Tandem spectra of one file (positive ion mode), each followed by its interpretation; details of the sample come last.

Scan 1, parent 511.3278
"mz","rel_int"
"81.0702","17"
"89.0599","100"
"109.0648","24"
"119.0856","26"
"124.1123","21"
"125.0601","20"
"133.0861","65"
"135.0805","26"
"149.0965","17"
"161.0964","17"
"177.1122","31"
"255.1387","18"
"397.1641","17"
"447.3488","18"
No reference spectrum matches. No formula scored well. By mass alone: 149.0965 C10H13O+, 135.0805 C9H11O+, 133.0861 C6H13O3+, 125.0601 C7H9O2+, 124.1123 C8H14N+, 119.0856 C9H11+, 109.0648 C7H9O+, 89.0599 C4H9O2+, 81.0702 C6H9+. Eluted at 5.6 min.

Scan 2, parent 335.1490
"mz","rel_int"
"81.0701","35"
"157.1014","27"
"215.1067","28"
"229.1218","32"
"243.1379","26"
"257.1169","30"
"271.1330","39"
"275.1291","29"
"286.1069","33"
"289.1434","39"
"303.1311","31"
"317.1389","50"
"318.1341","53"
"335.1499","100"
The ion is C18H23O6+. Eluted at 5.7 min.
Peak formulas, by exact mass: 335.1499 C18H23O6+ (precursor); 317.1389 C18H21O5+ loss of H2O; 289.1434 C17H21O4+ loss of CH2O2; 271.1330 C17H19O3+ loss of CH2O2 + H2O; 257.1169 C16H17O3+ loss of C2H6O3; 243.1379 C16H19O2+ loss of C2H4O4; 229.1218 C15H17O2+; 215.1067 C14H15O2+; 157.1014 C12H13+; 81.0701 C6H9+

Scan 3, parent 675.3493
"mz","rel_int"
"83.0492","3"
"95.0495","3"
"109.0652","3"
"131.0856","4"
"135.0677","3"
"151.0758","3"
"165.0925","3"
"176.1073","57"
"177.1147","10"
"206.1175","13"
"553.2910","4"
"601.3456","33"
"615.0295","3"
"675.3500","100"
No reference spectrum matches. No formula scored well. By mass alone: 151.0758 C9H11O2+, 131.0856 C10H11+, 109.0652 C7H9O+, 95.0495 C6H7O+. Eluted at 5.7 min.

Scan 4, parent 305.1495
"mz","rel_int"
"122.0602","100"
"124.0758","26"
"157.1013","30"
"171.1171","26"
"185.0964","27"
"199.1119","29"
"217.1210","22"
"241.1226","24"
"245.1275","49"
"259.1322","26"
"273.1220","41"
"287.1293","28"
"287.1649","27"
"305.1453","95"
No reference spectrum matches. No formula scored well. Losses from the precursor: CH4O to 273.1220, C2H4O2 to 245.1275. By mass alone: 171.1171 C13H15+, 157.1013 C12H13+, 124.0758 C7H10NO+, 122.0602 C7H8NO+. Eluted at 5.6 min.

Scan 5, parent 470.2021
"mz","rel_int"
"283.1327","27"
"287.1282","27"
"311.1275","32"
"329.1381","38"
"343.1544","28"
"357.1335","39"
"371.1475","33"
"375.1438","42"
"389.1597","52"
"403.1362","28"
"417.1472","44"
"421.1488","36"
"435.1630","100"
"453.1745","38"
Likely formula C22H28O10 ([M+NH4]+, ion C22H32NO10+). Eluted at 5.6 min.
Peak formulas, by exact mass: 453.1745 C22H29O10+ loss of NH3; 421.1488 C21H25O9+ loss of CH7NO; 389.1597 C21H25O7+ loss of CH7NO3; 375.1438 C20H23O7+ loss of C2H9NO3; 371.1475 C21H23O6+ loss of CH9NO4; 357.1335 C20H21O6+; 343.1544 C20H23O5+; 329.1381 C19H21O5+; 311.1275 C19H19O4+; 287.1282 C17H19O4+

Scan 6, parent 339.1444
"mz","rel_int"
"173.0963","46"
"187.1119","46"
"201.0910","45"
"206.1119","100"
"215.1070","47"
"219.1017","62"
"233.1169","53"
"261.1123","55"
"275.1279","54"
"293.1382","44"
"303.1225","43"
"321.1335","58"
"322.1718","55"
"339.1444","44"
Likely formula C17H22O7 ([M+H]+, ion C17H23O7+). Eluted at 5.7 min.
Peak formulas, by exact mass: 339.1444 C17H23O7+ (precursor); 321.1335 C17H21O6+ loss of H2O; 303.1225 C17H19O5+ loss of 2 H2O; 293.1382 C16H21O5+ loss of CH2O2; 275.1279 C16H19O4+ loss of CH2O2 + H2O; 261.1123 C15H17O4+ loss of C2H6O3; 233.1169 C14H17O3+; 219.1017 C13H15O3+; 215.1070 C14H15O2+; 201.0910 C13H13O2+; 187.1119 C13H15O+; 173.0963 C12H13O+

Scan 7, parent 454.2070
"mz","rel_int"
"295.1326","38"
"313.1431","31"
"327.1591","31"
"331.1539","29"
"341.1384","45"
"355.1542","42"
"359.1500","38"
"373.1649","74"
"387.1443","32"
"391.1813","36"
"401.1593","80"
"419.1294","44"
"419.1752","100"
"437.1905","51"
Likely formula C22H28O9 ([M+NH4]+, ion C22H32NO9+). Class: Prenol lipids. Eluted at 5.6 min.
Peak formulas, by exact mass: 401.1593 C22H25O7+ loss of 2 H2O + NH3; 387.1443 C21H23O7+ loss of CH9NO2; 373.1649 C21H25O6+ loss of CH7NO3; 359.1500 C20H23O6+ loss of C2H9NO3; 355.1542 C21H23O5+ loss of CH9NO4; 341.1384 C20H21O5+; 331.1539 C19H23O5+; 327.1591 C20H23O4+; 313.1431 C19H21O4+; 295.1326 C19H19O3+

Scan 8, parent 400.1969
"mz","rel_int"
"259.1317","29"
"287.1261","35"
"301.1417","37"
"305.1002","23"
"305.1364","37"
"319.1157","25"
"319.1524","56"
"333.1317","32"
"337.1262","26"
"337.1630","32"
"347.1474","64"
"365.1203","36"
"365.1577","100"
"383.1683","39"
The ion is C19H30NO8+. A better scan would help confirm this. Eluted at 5.6 min.

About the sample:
Source given for the study: environmental samples
MS platform: Q Exactive
Study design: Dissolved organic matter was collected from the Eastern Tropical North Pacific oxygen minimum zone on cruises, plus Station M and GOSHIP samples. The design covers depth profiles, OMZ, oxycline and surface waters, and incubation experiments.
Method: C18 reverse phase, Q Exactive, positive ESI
Extract: solid phase extraction (PPL), methanol
Material: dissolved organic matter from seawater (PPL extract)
Project: Lab ETNP 2017 and 2018
Keywords: DOM, marine metabolomes
